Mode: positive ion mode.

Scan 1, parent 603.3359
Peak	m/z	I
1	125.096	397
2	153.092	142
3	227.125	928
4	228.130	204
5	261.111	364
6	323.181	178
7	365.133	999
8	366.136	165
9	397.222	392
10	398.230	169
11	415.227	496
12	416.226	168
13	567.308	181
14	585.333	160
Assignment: Tentative composition C30H51O12+. This scan alone may not settle the call. Much of the strong signal is not assigned to this ion. Retention 371 s.

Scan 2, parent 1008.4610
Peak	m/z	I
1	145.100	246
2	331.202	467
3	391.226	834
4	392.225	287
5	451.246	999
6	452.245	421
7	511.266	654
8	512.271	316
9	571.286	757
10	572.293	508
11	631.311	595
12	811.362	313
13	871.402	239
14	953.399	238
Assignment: Tentative composition C46H74NO23+. This ion alone may not settle the call. Retention 374 s.
Assigned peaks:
  871.402 = C38H65NO21+•
  631.311 = C34H47O11+
  571.286 = C32H43O9+
  511.266 = C30H39O7+
  451.246 = C28H35O5+
  392.225 = C18H34NO8+
  391.226 = C26H31O3+
  145.100 = C11H13+

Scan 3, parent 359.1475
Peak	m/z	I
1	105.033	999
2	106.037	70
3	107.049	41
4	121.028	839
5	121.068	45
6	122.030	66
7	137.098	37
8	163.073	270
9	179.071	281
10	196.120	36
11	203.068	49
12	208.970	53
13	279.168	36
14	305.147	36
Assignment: Ion C20H23O6+, likely [M+H]+ of C20H22O6; structure open. This scan alone may not settle the call. Retention 374 s.
Assigned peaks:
  121.028 = C7H5O2+
  107.049 = C7H7O+
  105.033 = C7H5O+

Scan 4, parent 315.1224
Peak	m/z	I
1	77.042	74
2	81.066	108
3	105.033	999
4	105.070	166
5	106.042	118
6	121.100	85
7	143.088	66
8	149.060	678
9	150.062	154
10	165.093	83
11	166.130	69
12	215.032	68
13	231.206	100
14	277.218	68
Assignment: Likely Diethylene glycol dibenzoate, O=C(OCCOCCOC(=O)c1ccccc1)c1ccccc1 or a close isomer (C18H18O5, [M+H]+). Class: Benzene and substituted derivatives. Retention 375 s.
Assigned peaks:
  215.032 = C12H7O4+ loss of C6H12O
  149.060 = C9H9O2+ loss of C9H10O3
  121.100 = C9H13+ loss of C9H6O5
  105.070 = C8H9+
  105.033 = C7H5O+
Chance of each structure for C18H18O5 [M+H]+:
  Diethylene glycol dibenzoate, O=C(OCCOCCOC(=O)c1ccccc1)c1ccccc1 0.43
  2-[2-(2-benzoyloxyethoxy)ethyl]benzoic acid, O=C(OCCOCCc1ccccc1C(=O)O)c1ccccc1 0.04
  something else 0.53

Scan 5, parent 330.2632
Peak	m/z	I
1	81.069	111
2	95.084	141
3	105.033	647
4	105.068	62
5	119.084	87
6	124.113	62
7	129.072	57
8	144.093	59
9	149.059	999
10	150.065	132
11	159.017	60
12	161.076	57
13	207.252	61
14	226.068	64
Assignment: Tentative composition C18H36NO4+. Retention 375 s.
Assigned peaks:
  149.059 = C9H9O2+ loss of C9H27NO2
  105.033 = C7H5O+
  81.069 = C6H9+

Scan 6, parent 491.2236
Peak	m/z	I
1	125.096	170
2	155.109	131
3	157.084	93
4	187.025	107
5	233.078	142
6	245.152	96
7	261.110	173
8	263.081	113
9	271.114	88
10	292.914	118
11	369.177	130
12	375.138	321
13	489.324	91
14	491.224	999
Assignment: Small ions: 125.096 C8H13O+. Formula: undetermined. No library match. Retention 375 s.

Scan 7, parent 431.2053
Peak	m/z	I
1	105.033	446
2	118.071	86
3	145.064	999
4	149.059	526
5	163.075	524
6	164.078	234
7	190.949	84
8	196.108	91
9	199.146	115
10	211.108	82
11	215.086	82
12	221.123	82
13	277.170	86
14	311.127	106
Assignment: Tentative composition C24H31O7+. Retention 379 s.
Assigned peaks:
  311.127 = C19H19O4+ loss of C5H12O3
  163.075 = C10H11O2+
  149.059 = C9H9O2+
  145.064 = C10H9O+
  105.033 = C7H5O+

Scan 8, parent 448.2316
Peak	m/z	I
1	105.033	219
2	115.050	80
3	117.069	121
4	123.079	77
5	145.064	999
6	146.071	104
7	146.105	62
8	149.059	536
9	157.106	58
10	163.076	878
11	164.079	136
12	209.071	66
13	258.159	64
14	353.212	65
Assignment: Small ions: 146.071 C8H8N3+, 117.069 C9H9+, 115.050 C4H7N2O2+. Formula: undetermined. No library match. Retention 379 s.

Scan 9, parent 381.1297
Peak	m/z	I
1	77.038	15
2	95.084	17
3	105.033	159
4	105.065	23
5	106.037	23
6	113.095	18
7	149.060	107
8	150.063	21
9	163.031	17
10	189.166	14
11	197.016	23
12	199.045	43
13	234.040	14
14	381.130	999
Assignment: Tentative composition C20H22NaO6+. This scan alone may not settle the call. Retention 384 s.

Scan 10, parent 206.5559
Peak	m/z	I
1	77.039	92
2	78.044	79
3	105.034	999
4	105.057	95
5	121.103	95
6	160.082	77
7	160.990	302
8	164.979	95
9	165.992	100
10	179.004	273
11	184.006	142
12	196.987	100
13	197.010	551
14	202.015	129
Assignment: Formula: undetermined. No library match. Retention 386 s.

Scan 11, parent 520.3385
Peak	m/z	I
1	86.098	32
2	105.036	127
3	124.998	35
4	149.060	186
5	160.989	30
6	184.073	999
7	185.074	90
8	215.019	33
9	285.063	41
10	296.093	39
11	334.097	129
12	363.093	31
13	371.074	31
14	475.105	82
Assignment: Ion C26H51NO7P+, likely [M+H]+ of C26H50NO7P; structure open. Class: Glycerophospholipids. This scan alone may not settle the call. Retention 387 s.
Assigned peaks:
  184.073 = C5H15NO4P+
  149.060 = C9H9O2+

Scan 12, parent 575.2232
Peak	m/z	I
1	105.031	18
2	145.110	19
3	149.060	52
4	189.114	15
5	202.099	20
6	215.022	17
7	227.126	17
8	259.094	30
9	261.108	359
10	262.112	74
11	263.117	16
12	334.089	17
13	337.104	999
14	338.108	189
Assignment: Tentative composition C31H36NaO9+. Retention 389 s.
Assigned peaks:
  337.104 = C18H18NaO5+
  261.108 = C13H18NaO4+
  149.060 = C9H9O2+

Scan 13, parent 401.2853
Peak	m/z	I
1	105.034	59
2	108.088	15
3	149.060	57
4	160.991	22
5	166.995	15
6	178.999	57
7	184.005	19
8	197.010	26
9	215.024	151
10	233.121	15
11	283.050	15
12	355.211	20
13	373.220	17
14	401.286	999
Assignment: Formula: undetermined. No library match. Retention 393 s.

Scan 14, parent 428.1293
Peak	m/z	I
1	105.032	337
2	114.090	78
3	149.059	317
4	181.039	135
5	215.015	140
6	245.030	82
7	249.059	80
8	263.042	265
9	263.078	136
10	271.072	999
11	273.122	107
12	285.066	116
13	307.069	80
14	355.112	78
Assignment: Candidate ion formulas, none certain: C17H22N3O10+ 0.33. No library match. Retention 393 s.

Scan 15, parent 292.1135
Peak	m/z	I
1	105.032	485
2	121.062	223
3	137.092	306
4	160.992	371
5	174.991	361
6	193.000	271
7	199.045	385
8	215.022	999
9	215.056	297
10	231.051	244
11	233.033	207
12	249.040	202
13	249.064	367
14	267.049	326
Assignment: Formula: undetermined. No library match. Retention 400 s.

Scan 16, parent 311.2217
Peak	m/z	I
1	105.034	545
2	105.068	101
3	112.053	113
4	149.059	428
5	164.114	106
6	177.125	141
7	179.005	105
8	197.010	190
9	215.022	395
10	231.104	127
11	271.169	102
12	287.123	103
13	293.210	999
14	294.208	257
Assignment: Tentative composition C18H31O4+. This scan alone may not settle the call. Retention 400 s.

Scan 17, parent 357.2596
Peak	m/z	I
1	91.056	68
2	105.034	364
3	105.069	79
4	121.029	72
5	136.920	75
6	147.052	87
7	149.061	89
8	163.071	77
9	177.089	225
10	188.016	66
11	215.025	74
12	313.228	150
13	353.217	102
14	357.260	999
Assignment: Small ions: 105.069 C8H9+. Formula: undetermined. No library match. Retention 401 s.

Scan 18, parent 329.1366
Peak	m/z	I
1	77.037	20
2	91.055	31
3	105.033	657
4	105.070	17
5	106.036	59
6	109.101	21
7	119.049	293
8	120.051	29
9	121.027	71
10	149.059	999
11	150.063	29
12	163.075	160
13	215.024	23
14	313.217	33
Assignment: Tentatively 2-(2-benzoyloxyethoxy)ethyl 4-methylbenzoate, Cc1ccc(C(=O)OCCOCCOC(=O)c2ccccc2)cc1 (C19H20O5, [M+H]+). Class: Benzene and substituted derivatives. Retention 401 s.
Assigned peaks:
  163.075 = C10H11O2+ loss of C9H10O3
  149.059 = C9H9O2+ loss of C10H12O3
  119.049 = C8H7O+
  105.033 = C7H5O+
Chance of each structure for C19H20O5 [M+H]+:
  2-(2-benzoyloxyethoxy)ethyl 4-methylbenzoate, Cc1ccc(C(=O)OCCOCCOC(=O)c2ccccc2)cc1 0.57
  something else 0.43

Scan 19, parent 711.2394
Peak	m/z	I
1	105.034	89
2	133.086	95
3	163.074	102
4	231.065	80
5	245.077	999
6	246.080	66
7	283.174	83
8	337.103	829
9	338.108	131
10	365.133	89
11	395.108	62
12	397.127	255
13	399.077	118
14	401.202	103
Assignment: Tentative composition C38H40NaO12+. This scan alone may not settle the call. Retention 402 s.
Assigned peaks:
  397.127 = C22H21O7+
  395.108 = C20H20NaO7+
  365.133 = C29H17+
  337.103 = C18H18NaO5+
  283.174 = C12H27O7+
  245.077 = C12H14NaO4+
  231.065 = C13H11O4+
  163.074 = C10H11O2+
  133.086 = C6H13O3+
  105.034 = C7H5O+

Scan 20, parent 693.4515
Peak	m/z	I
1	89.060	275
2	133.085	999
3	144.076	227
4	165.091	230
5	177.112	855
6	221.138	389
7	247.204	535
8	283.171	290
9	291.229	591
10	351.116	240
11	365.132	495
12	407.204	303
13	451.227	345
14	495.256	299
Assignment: Small ions: 144.076 C5H10N3O2+, 89.060 C4H9O2+. Commonly read as 89.060 (polyethylene glycol unit), though other structures fit. Formula: undetermined. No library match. Retention 407 s.

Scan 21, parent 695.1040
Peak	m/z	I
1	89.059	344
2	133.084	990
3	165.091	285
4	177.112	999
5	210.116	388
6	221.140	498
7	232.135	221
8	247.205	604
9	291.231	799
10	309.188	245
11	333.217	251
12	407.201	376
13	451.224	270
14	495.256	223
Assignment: Small ions: 89.059 C4H9O2+. Commonly read as 89.059 (polyethylene glycol unit), though other structures fit. Formula: undetermined. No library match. Retention 408 s.

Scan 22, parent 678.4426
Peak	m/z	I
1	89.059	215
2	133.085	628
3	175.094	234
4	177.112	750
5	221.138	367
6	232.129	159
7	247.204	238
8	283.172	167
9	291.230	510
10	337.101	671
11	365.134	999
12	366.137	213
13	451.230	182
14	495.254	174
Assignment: Tentative composition C34H64NO12+. The call may need more than this one scan. Retention 409 s.

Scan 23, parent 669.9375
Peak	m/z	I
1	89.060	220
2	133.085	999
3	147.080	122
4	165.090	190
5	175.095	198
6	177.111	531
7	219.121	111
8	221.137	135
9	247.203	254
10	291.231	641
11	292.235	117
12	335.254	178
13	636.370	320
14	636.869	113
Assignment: Small ions: 89.060 C4H9O2+. Commonly read as 89.060 (polyethylene glycol unit), though other structures fit. Formula: undetermined. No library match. Retention 421 s.

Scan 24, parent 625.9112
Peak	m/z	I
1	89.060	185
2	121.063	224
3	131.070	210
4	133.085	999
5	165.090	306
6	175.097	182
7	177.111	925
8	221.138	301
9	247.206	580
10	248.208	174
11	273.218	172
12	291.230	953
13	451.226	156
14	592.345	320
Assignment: Small ions: 131.070 C6H11O3+, 89.060 C4H9O2+. Commonly read as 89.060 (polyethylene glycol unit), though other structures fit. Formula: undetermined. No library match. Retention 422 s.

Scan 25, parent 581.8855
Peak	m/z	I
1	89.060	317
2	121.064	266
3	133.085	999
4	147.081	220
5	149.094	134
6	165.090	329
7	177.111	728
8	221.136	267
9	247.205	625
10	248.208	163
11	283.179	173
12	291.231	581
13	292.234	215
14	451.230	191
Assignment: Small ions: 89.060 C4H9O2+. Commonly read as 89.060 (polyethylene glycol unit), though other structures fit. Formula: undetermined. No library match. Retention 424 s.

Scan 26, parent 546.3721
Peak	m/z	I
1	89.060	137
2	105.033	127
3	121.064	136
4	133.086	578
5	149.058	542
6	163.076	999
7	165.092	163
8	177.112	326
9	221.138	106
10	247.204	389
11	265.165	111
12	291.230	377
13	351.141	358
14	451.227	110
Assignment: Small ions: 133.086 C6H13O3+, 89.060 C4H9O2+. Commonly read as 133.086 (polyethylene glycol unit), though other structures fit. Formula: undetermined. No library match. Retention 427 s.

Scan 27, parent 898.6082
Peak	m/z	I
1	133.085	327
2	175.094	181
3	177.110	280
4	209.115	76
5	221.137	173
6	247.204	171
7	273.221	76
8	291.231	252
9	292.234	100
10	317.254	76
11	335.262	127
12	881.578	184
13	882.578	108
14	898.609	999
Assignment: Tentative composition C45H88NO16+. This scan alone may not settle the call. Retention 429 s.
Assigned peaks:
  898.609 = C45H88NO16+ precursor
  882.578 = C44H84NO16+ loss of CH4
  881.578 = C45H85O16+ loss of NH3
  291.231 = C19H31O2+
  273.221 = C19H29O+
  247.204 = C17H27O+
  221.137 = C10H21O5+
  133.085 = C6H13O3+

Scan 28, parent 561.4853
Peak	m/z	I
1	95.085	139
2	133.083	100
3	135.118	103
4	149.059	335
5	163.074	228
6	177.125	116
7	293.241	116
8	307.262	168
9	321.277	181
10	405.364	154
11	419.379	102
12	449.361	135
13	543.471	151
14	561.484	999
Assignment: Tentative composition C36H65O4+. Retention 435 s.

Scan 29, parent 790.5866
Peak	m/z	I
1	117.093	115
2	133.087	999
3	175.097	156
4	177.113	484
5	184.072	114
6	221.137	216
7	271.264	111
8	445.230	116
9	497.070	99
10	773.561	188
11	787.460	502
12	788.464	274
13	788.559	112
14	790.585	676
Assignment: Tentative composition C39H84NO14+. This scan alone may not settle the call. Retention 435 s.

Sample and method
Organism or sample type: Homo sapiens
Mass spectrometer: maXis
Study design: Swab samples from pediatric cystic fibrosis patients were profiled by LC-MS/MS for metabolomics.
Clinical group: pediatric cystic fibrosis
Method: maXis LC-MS/MS
Project: Pediatric CF samples
Tags: Cystic fibrosis, pediatric
Repository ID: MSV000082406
